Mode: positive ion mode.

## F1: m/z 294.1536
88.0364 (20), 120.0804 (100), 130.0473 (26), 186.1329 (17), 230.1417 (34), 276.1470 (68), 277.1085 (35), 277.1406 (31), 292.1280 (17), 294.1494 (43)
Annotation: Ion formula probably C12H24NO7+. This scan alone may not settle the call. It comes off at 1.3 min.

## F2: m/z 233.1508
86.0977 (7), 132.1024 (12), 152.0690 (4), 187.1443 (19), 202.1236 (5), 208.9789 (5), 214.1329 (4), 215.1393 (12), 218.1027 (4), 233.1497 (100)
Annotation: Likely formula C10H20N2O4 ([M+H]+, ion C10H21N2O4+). It comes off at 1.3 min.

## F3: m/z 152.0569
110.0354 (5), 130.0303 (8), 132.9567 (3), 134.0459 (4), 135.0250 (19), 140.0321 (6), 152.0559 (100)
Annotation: Ion formula C5H6N5O+; adduct and structure open. It comes off at 1.3 min.

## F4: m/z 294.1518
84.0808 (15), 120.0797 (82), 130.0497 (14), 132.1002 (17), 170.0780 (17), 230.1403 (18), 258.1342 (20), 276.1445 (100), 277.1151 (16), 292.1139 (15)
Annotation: By mass alone: 120.0797 C8H10N+, 84.0808 C5H10N+. Possible markers: 120.0797 (phenylalanine immonium). No confident formula. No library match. It comes off at 1.3 min.

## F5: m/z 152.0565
110.0306 (6), 120.0487 (5), 124.0195 (5), 132.9618 (5), 135.0291 (29, C5H3N4O+ (loss of NH3)), 135.9685 (4), 152.0572 (100, C5H6N5O+ (precursor))
Annotation: Ion formula C5H6N5O+; adduct and structure open. This scan alone may not settle the call. Estimated probability 0.95. It comes off at 1.4 min.

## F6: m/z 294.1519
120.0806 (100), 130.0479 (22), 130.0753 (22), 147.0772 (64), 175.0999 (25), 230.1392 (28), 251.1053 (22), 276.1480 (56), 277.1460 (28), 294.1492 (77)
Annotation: By mass alone: 120.0806 C8H10N+. Possible markers: 120.0806 (phenylalanine immonium). No confident formula. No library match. It comes off at 1.4 min.

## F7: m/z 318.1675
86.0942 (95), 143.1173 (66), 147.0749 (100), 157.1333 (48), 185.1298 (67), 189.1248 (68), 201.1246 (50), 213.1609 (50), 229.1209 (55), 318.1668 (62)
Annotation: Ion formula C13H24N3O6+; adduct and structure open. This scan alone may not settle the call. It comes off at 1.4 min.

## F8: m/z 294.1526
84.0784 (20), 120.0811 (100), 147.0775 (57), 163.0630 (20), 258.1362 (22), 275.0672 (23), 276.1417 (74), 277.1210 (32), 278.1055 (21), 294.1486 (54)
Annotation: Mass differences fit H2O to 276.1417. By mass alone: 120.0811 C8H10N+. Possible markers: 120.0811 (phenylalanine immonium). No confident formula. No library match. It comes off at 1.4 min.

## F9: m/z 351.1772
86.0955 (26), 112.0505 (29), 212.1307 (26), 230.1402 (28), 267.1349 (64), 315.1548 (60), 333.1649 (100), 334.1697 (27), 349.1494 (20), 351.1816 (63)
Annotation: Mass differences fit H2O to 333.1649, 2 H2O to 315.1548. By mass alone: 86.0955 C5H12N+. Possible markers: 86.0955 (leucine or isoleucine immonium). No confident formula. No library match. It comes off at 1.4 min.

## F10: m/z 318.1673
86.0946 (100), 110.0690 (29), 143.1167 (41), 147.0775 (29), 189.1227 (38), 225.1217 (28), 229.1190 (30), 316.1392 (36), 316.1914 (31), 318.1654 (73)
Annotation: Ion formula C13H24N3O6+; adduct and structure open. This scan alone may not settle the call. It comes off at 1.4 min.

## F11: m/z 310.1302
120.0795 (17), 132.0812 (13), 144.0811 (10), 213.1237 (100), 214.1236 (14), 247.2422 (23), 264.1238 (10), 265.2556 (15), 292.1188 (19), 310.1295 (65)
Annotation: Ion formula probably C15H20NO6+. This scan alone may not settle the call. It comes off at 1.4 min.

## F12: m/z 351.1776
112.0488 (51), 189.1240 (31, C8H17N2O3+), 212.1266 (24), 230.1393 (70, C11H20NO4+), 267.1329 (89, C13H19N2O4+ (loss of CH8O4)), 268.1464 (26), 297.1447 (35, C14H21N2O5+ (loss of 3 H2O)), 315.1559 (95, C14H23N2O6+ (loss of 2 H2O)), 333.1667 (100, C14H25N2O7+ (loss of H2O)), 351.1802 (44)
Annotation: Ion formula probably C14H27N2O8+. Estimated probability 0.58. It comes off at 1.4 min.

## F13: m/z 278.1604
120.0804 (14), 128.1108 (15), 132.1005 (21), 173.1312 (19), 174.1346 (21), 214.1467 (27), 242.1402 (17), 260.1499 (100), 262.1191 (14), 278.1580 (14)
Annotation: Ion formula C12H24NO6+; adduct and structure open. This scan alone may not settle the call. It comes off at 1.4 min.

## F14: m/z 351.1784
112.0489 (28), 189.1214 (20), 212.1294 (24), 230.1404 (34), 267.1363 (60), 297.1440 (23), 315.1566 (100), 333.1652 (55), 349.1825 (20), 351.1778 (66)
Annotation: Ion formula probably C14H27N2O8+. This scan alone may not settle the call. It comes off at 1.5 min.

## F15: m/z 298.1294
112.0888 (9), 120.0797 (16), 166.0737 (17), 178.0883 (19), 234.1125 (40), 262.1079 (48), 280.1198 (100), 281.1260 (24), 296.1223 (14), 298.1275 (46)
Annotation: Ion formula probably C14H20NO6+. It comes off at 1.5 min.

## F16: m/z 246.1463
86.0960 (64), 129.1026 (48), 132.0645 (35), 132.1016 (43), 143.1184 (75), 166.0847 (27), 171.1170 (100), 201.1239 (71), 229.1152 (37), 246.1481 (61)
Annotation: Mass differences fit CH3NO to 201.1239. By mass alone: 143.1184 C7H15N2O+, 129.1026 C6H13N2O+, 86.0960 C5H12N+. Possible markers: 86.0960 (leucine or isoleucine immonium). No confident formula. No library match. It comes off at 1.5 min.

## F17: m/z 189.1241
86.0947 (35), 87.1001 (2), 120.0791 (2), 132.1015 (70, C6H14NO2+ (loss of C2H3NO)), 133.1056 (4), 141.0679 (2), 143.1173 (73, C7H15N2O+ (loss of CH2O2)), 144.1219 (3), 171.1131 (11, C8H15N2O2+ (loss of H2O)), 189.1238 (100, C8H17N2O3+ (precursor))
Annotation: Ion formula C8H17N2O3+; adduct and structure open. Likely class: Carboxylic acids and derivatives. This scan alone may not settle the call. Estimated probability 0.98. It comes off at 1.5 min.

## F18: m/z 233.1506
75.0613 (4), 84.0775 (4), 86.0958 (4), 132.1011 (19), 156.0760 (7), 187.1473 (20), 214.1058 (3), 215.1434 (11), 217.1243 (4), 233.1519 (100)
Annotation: By mass alone: 86.0958 C5H12N+. Possible markers: 86.0958 (leucine or isoleucine immonium). No confident formula. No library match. It comes off at 1.5 min.

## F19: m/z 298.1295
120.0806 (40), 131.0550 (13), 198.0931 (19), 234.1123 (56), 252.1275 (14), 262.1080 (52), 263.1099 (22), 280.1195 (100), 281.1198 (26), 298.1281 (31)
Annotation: Ion formula C14H20NO6+; adduct and structure open. This scan alone may not settle the call. It comes off at 1.5 min.

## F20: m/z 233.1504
86.0948 (6), 110.0696 (4), 129.1024 (5, C6H13N2O+), 132.1014 (20, C6H14NO2+), 169.1357 (5), 187.1446 (21, C9H19N2O2+ (loss of CH2O2)), 208.9716 (4), 215.1376 (8, C10H19N2O3+ (loss of H2O)), 216.1375 (3), 233.1505 (100, C10H21N2O4+ (precursor))
Annotation: Likely formula C10H20N2O4 ([M+H]+, ion C10H21N2O4+). Likely class: Carboxylic acids and derivatives. Estimated probability 0.72. It comes off at 1.5 min.
Candidates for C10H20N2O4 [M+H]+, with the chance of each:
- Threonylleucine, CC(C)CC(NC(=O)C(N)C(C)O)C(=O)O 14%
- 2-[(3-amino-2-hydroxybutanoyl)amino]-4-methylpentanoic acid, CC(C)CC(NC(=O)C(O)C(C)N)C(=O)O 10%
- Thr-Ile, CCC(C)C(NC(=O)C(N)C(C)O)C(=O)O 4%
- not listed 72%

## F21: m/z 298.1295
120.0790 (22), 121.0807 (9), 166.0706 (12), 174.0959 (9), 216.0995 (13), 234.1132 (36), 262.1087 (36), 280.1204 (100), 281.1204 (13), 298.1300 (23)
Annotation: Ion formula C14H20NO6+; adduct and structure open. This scan alone may not settle the call. It comes off at 1.5 min.

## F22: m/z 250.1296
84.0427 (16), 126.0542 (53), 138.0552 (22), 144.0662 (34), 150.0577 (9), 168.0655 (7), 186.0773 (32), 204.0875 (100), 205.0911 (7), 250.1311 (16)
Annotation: Ion formula C10H20NO6+; adduct and structure open. This scan alone may not settle the call. It comes off at 1.5 min.

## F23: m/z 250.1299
126.0543 (42, C6H8NO2+), 127.0577 (5), 138.0546 (11, C7H8NO2+), 144.0652 (22, C6H10NO3+), 150.0586 (8), 168.0682 (6), 186.0766 (38, C8H12NO4+ (loss of C2H8O2)), 204.0872 (100, C8H14NO5+ (loss of C2H6O)), 205.0898 (7), 250.1284 (15, C10H20NO6+ (precursor))
Annotation: [M+H]+ of C10H19NO6; best candidate, uncertain: CCOC1OC(CO)C(O)C(O)C1NC(C)=O. Likely class: Organooxygen compounds. Estimated probability 0.61. It comes off at 1.5 min.
Candidates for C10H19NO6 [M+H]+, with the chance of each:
- CCOC1OC(CO)C(O)C(O)C1NC(C)=O 61%
- not listed 39%

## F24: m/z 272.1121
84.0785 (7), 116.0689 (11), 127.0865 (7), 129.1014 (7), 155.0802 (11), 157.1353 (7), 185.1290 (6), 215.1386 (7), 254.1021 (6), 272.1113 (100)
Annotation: Ion formula probably C10H19NNaO6+. This ion alone may not settle the call. It comes off at 1.6 min.

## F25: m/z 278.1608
86.0936 (17), 129.1002 (11), 136.0762 (11, C8H10NO+), 145.0732 (11), 214.1445 (43, C11H20NO3+ (loss of CH2O2 + H2O)), 215.1476 (10), 232.1490 (12), 242.1432 (22), 260.1503 (100, C12H22NO5+ (loss of H2O)), 261.1539 (19)
Annotation: Likely formula C12H23NO6 ([M+H]+, ion C12H24NO6+). This scan alone may not settle the call. Estimated probability 0.92. It comes off at 1.6 min.

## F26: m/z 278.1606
86.0944 (7), 129.1045 (9), 145.0765 (20), 214.1447 (17), 232.1545 (11, C11H22NO4+ (loss of CH2O2)), 242.1397 (29), 260.1501 (100, C12H22NO5+ (loss of H2O)), 261.1522 (8), 262.1065 (8), 278.1647 (12)
Annotation: Likely formula C12H23NO6 ([M+H]+, ion C12H24NO6+). This scan alone may not settle the call. Estimated probability 0.88. It comes off at 1.6 min.

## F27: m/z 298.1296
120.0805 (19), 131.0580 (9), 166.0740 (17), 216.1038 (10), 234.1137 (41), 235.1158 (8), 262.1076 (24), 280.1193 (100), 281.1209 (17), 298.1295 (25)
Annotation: Ion formula C14H20NO6+; adduct and structure open. This scan alone may not settle the call. It comes off at 1.6 min.

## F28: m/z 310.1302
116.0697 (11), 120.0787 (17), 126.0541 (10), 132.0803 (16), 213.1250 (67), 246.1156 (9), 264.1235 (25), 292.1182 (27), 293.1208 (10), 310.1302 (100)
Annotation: Mass differences fit H2O to 292.1182, CH2O2 to 264.1235. By mass alone: 132.0803 C9H10N+, 116.0697 C5H10NO2+. No confident formula. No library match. It comes off at 1.6 min.

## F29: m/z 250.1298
126.0550 (72, C6H8NO2+), 129.1010 (33), 137.0443 (31, C4H9O5+), 138.0545 (40, C7H8NO2+), 144.0661 (44, C6H10NO3+), 150.0582 (100), 175.1204 (28), 186.0772 (42), 204.0870 (91, C8H14NO5+ (loss of C2H6O)), 250.1306 (32, C10H20NO6+ (precursor))
Annotation: Likely formula C10H19NO6 ([M+H]+, ion C10H20NO6+). This scan alone may not settle the call. Estimated probability 0.76. It comes off at 1.6 min.
Candidates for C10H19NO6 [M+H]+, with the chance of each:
- COC1OC(CO)C(O)C(OC)C1NC(C)=O 15%
- CCOC1OC(CO)C(O)C(O)C1NC(C)=O 9%
- not listed 76%

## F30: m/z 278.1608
86.0947 (20), 120.0790 (16), 145.0731 (17), 214.1435 (34, C11H20NO3+ (loss of CH2O2 + H2O)), 242.1396 (18, C12H20NO4+ (loss of 2 H2O)), 259.1281 (8), 260.1500 (100, C12H22NO5+ (loss of H2O)), 261.1531 (13), 262.1061 (8), 278.1600 (13, C12H24NO6+ (precursor))
Annotation: Likely formula C12H23NO6 ([M+H]+, ion C12H24NO6+). This scan alone may not settle the call. Estimated probability 0.92. It comes off at 1.6 min.

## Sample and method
Species: Mus musculus
Instrument: maXis
Preparation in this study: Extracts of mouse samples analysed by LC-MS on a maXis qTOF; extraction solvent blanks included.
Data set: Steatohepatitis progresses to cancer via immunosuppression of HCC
